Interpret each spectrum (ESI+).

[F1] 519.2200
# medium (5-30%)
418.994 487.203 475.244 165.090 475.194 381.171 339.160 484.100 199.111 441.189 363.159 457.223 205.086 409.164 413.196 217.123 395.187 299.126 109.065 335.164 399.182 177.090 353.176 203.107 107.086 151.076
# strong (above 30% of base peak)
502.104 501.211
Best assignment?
Fragments with one fitting formula: 109.065 C7H9O+, 107.086 C8H11+. Elutes at 6.8 min.

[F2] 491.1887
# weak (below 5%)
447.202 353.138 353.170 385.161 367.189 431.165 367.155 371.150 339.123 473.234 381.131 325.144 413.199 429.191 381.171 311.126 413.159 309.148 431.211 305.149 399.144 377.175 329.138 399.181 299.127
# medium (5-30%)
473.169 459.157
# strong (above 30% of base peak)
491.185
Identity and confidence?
Tentative composition C23H32NaO10+. Elutes at 6.7 min.

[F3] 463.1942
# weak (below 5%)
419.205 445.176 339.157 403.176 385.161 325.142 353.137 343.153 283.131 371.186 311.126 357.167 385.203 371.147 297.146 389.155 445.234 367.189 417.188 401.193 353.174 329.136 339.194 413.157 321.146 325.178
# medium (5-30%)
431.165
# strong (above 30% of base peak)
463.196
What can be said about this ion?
Tentative composition C24H31O9+. A better scan would help confirm this. Estimated probability 0.89. Elutes at 7.1 min.
Candidates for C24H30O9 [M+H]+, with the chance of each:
COC(=O)C1CC(OC(C)=O)C(=O)C2C1(C)CCC1C(=O)OC(C(O)c3ccco3)CC12C (29%)
COC(=O)C1CC(OC(C)=O)C(=O)C2C1(C)CCC1C(=O)OC(c3ccoc3CO)CC12C (12%)
C=C1CC23CC1(OC(C)=O)CCC2C12CC(OC(C)=O)C(O)C(C)(C(=O)O1)C2C3C(=O)OC (3%)
not listed (56%)
Peak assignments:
463.196 precursor
419.205 C23H31O7+ loss of CO2
417.188 C23H29O7+ loss of CH2O2
413.157 C23H25O7+ loss of CH6O2
401.193 C23H29O6+ loss of CH2O3
371.147 C21H23O6+ loss of C3H8O3
367.189 C23H27O4+ loss of CH4O5
357.167 C21H25O5+
353.174 C22H25O4+
353.137 C21H21O5+
343.153 C20H23O5+
339.194 C22H27O3+
339.157 C21H23O4+
329.136 C19H21O5+
325.178 C21H25O3+
325.142 C20H21O4+
321.146 C21H21O3+
311.126 C19H19O4+
283.131 C18H19O3+

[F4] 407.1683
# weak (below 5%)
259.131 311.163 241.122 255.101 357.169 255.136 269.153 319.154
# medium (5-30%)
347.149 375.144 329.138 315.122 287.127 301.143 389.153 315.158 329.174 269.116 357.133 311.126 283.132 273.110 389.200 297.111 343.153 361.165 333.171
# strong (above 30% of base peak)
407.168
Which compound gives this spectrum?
Likely formula C21H26O8 ([M+H]+, ion C21H27O8+). Estimated probability 0.87. Elutes at 6.6 min.
Peak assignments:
407.168 precursor
375.144 C20H23O7+ loss of CH4O
357.133 C20H21O6+ loss of CH6O2
343.153 C20H23O5+ loss of CH2O2 + H2O
329.174 C20H25O4+ loss of CH2O4
329.138 C19H21O5+ loss of C2H6O3
315.158 C19H23O4+ loss of C2H4O4
315.122 C18H19O5+ loss of C3H8O3
311.163 C20H23O3+ loss of CH4O5
311.126 C19H19O4+ loss of C2H8O4
301.143 C18H21O4+
297.111 C18H17O4+
287.127 C17H19O4+
283.132 C18H19O3+
273.110 C16H17O4+
269.153 C18H21O2+
269.116 C17H17O3+
259.131 C16H19O3+
255.136 C17H19O2+
255.101 C16H15O3+
241.122 C16H17O2+

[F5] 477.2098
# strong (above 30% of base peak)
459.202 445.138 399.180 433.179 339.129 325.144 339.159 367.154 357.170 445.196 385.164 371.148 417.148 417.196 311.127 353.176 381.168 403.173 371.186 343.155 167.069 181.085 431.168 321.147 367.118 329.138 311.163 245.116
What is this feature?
Ion formula C25H33O9+; adduct and structure open. A better scan would help confirm this. Elutes at 6.7 min.

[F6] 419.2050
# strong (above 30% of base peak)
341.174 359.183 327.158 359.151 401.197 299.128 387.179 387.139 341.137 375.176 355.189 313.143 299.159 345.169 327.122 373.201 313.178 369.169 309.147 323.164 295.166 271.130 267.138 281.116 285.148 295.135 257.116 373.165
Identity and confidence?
Mass differences fit CH4O to 387.179, C2H4O2 to 359.183. Formula candidates: C23H31O7+ 0.89. Top candidate: [M+H]+ of C23H30O7. Assuming C23H31O7+: fragments: 387.179 C22H27O6+, 369.169 C22H25O5+, 359.183 C21H27O5+, 355.189 C22H27O4+, 345.169 C20H25O5+, 341.174 C21H25O4+, 341.137 C20H21O5+, 327.158 C20H23O4+, 323.164 C21H23O3+, 313.178 C20H25O3+, 313.143 C19H21O4+, 309.147 C20H21O3+, 285.148 C18H21O3+, 271.130 C17H19O3+, 257.116 C16H17O3+. Elutes at 7.4 min.

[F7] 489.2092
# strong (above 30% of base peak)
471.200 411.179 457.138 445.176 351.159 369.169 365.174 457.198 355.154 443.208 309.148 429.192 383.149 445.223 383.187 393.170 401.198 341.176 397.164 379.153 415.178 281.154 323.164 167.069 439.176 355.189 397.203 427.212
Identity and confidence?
Tentative composition C26H33O9+. A better scan would help confirm this. Elutes at 6.7 min.

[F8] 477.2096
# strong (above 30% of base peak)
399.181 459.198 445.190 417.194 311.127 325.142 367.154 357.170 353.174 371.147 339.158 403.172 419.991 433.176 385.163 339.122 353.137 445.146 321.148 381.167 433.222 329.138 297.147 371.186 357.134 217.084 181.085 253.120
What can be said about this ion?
Ion formula C25H33O9+; adduct and structure open. A better scan would help confirm this. Estimated probability 0.90. Elutes at 7.3 min.
Peak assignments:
459.198 C25H31O8+ loss of H2O
403.172 C22H27O7+ loss of C3H6O2
385.163 C22H25O6+ loss of C3H8O3
381.167 C23H25O5+ loss of C2H8O4
371.147 C21H23O6+
367.154 C22H23O5+
353.174 C22H25O4+
339.158 C21H23O4+
329.138 C19H21O5+
325.142 C20H21O4+
311.127 C19H19O4+
297.147 C19H21O3+
253.120 C17H17O2+
217.084 C13H13O3+
181.085 C10H13O3+

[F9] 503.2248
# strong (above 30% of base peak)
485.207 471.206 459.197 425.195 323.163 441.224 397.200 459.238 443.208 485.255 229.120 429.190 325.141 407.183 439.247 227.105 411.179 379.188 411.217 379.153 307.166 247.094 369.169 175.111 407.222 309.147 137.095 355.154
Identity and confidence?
Tentative composition C27H35O9+. A better scan would help confirm this. Estimated probability 0.81. Elutes at 7.6 min.
Candidates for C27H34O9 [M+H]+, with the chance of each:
COC(=O)CC1C(C)(C)C2OC34CC2C(=O)C1(C)C3(O)CCC1(C)C(c2ccoc2)OC(=O)CC14O (10%)
COC(=O)C(O)C1C(C)(C)C2OC34CC2C(=O)C1(C)C3CCC1(C)C(c2ccoc2)OC(=O)CC14O (4%)
not listed (86%)
Peak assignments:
459.197 C25H31O8+ loss of C2H4O
441.224 C26H33O6+ loss of CH2O3
429.190 C24H29O7+ loss of C3H6O2
425.195 C25H29O6+ loss of C2H6O3
411.179 C24H27O6+ loss of C3H8O3
407.183 C25H27O5+ loss of C2H8O4
397.200 C24H29O5+
379.188 C24H27O4+
369.169 C22H25O5+
355.154 C21H23O5+
325.141 C20H21O4+
323.163 C21H23O3+
309.147 C20H21O3+
307.166 C21H23O2+
229.120 C15H17O2+
227.105 C15H15O2+
175.111 C12H15O+
137.095 C9H13O+

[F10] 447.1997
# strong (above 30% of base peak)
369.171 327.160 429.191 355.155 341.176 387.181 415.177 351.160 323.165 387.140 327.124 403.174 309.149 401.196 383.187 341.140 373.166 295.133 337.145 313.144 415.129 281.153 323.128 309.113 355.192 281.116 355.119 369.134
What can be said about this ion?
Ion formula C24H31O8+; adduct and structure open. A better scan would help confirm this. Elutes at 6.7 min.

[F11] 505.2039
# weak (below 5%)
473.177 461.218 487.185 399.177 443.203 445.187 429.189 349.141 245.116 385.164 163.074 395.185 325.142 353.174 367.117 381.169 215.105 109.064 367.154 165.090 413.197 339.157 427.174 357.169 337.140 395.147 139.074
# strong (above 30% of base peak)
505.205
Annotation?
Tentative composition C26H33O10+. A better scan would help confirm this. Estimated probability 0.69. Elutes at 7.1 min.
Peak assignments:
505.205 precursor
473.177 C25H29O9+ loss of CH4O
443.203 C25H31O7+ loss of CH2O3
429.189 C24H29O7+ loss of C2H4O3
427.174 C24H27O7+ loss of C2H6O3
399.177 C23H27O6+
395.147 C23H23O6+
385.164 C22H25O6+
381.169 C23H25O5+
357.169 C21H25O5+
353.174 C22H25O4+
339.157 C21H23O4+
337.140 C21H21O4+
325.142 C20H21O4+
245.116 C15H17O3+
215.105 C14H15O2+
165.090 C10H13O2+
163.074 C10H11O2+
139.074 C8H11O2+
109.064 C7H9O+

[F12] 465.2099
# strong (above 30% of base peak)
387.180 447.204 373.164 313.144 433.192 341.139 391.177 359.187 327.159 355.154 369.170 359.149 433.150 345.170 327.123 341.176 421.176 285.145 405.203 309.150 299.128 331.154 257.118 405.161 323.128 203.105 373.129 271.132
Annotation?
Tentative composition C24H33O9+. A better scan would help confirm this. Elutes at 7.3 min.

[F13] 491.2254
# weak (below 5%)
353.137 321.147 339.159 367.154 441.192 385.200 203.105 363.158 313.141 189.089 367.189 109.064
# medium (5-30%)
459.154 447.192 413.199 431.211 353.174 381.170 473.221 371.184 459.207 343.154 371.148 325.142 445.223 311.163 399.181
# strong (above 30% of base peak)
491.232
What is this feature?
Tentative composition C26H35O9+. A better scan would help confirm this. Elutes at 7.3 min.

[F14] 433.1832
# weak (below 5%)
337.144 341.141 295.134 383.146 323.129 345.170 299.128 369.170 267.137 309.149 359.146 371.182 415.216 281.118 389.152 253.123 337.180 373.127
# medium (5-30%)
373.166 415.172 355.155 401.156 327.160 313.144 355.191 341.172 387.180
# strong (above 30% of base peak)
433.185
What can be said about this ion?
Ion formula C23H29O8+; adduct and structure open. A better scan would help confirm this. Elutes at 6.6 min.

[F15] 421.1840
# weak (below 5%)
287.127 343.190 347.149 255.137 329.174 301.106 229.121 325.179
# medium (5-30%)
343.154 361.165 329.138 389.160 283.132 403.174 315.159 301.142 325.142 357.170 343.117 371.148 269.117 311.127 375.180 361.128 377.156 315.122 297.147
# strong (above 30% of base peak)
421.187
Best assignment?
Not annotated. Elutes at 6.7 min.

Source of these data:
Source given for the study: environmental samples
Mass spectrometer: Q Exactive
Material: deep seawater dissolved organic matter
Setting: Station M, Pacific, deep water (>500 m)
Dataset: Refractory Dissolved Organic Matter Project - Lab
